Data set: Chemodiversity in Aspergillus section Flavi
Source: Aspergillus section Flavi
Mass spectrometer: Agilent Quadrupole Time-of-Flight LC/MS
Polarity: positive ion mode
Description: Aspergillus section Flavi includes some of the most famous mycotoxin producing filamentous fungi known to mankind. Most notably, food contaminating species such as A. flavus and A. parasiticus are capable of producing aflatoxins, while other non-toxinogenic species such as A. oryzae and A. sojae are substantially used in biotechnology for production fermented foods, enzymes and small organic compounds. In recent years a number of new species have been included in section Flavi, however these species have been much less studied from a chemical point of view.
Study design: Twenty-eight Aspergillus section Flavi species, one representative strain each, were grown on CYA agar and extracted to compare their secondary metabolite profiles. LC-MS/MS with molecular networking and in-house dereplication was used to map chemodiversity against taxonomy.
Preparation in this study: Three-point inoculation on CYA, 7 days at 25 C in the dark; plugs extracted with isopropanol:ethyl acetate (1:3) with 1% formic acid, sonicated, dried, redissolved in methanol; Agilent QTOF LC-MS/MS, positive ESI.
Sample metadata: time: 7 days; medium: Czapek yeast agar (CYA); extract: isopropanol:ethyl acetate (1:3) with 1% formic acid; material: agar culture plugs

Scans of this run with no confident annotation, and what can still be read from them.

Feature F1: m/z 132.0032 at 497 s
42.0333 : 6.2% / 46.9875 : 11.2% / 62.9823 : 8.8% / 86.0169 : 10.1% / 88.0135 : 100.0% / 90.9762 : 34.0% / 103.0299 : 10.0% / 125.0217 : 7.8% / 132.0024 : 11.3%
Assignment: Likely inorganic or metal-containing ion. This scan alone may not settle the call. Confidence 0.78.

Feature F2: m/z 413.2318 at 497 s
41.0380 : 38.7% [C3H5+] / 43.0173 : 72.9% [C2H3O+] / 57.0328 : 23.2% [C3H5O+] / 67.0531 : 89.3% [C5H7+] / 69.0698 : 46.5% [C5H9+] / 79.0534 : 31.1% [C6H7+] / 91.0552 : 37.8% / 97.0643 : 21.5% [C6H9O+] / 105.0691 : 36.6% [C8H9+] / 109.0650 : 38.5% [C7H9O+]
119.0838 : 34.8% / 145.1011 : 38.1% [C11H13+] / 156.0921 : 20.7% [C12H12+•] / 173.1298 : 27.5% / 181.0993 : 24.6% / 183.1167 : 100.0% [C14H15+] / 198.1042 : 30.2% [C14H14O+•] / 206.1070 : 18.6% / 207.1163 : 43.7% [C16H15+] / 209.1321 : 24.5% [C16H17+]
211.1115 : 41.9% [C15H15O+] / 211.1507 : 18.7% / 219.1167 : 52.7% [C17H15+] / 221.1329 : 64.4% [C17H17+] / 223.1477 : 55.3% [C17H19+] / 225.1260 : 24.7% [C16H17O+] / 237.1257 : 18.7% / 246.1393 : 19.0% [C19H18+•] / 251.1429 : 58.1% [C18H19O+] / 255.1738 : 26.4% [C18H23O+]
261.1246 : 21.0% / 263.1433 : 24.3% [C19H19O+] / 273.1651 : 33.1% / 275.8500 : 19.9% / 279.1725 : 34.4% [C20H23O+] / 293.1888 : 27.1% [C21H25O+]
Assignment: Best ion formula, uncertain: C25H33O5+. Confidence 0.55.
Possible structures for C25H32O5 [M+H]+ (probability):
0.14 3beta,21-Dihydroxy-pregna-5,7,9(11)-trien-20-one diacetate, CC(=O)OCC(=O)C1CCC2C3=CC=C4CC(OC(C)=O)CCC4(C)C3=CCC12C
0.86 not listed

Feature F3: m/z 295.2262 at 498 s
41.0385 : 19.9% [C3H5+] / 43.0533 : 25.9% [C3H7+] / 55.0539 : 100.0% [C4H7+] / 65.0393 : 23.7% [C5H5+] / 67.0531 : 12.5% [C5H7+] / 79.0540 : 36.1% [C6H7+] / 81.0696 : 10.4% [C6H9+] / 83.0862 : 35.4% [C6H11+] / 93.0702 : 12.0% [C7H9+] / 95.0850 : 19.3% [C7H11+]
99.0402 : 4.2% / 105.0682 : 11.8% / 107.0490 : 24.5% [C7H7O+] / 120.0886 : 25.7% / 131.0161 : 6.4% / 154.0777 : 13.3%
Assignment: Ion C18H31O3+, likely [M+H]+ of C18H30O3; structure open. Confidence 0.77.
